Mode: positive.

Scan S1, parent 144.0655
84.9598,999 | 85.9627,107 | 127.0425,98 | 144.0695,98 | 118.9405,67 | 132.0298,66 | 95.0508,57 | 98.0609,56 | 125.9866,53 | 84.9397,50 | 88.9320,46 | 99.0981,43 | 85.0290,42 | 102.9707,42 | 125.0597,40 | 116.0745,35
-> Best ion formula, uncertain: C6H10NO3+. Some main peaks are unassigned, so the spectrum may be mixed. RT = 0.9 min

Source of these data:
Species: Homo sapiens
Acquired on: maXis
Preparation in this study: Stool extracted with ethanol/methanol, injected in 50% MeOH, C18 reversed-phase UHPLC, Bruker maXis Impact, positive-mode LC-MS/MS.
Extract: ethanol extraction
Recent antibiotic use: <1 week
Material: stool
Study: CMI - UVA Fecal Metabolomics 10.11.2018
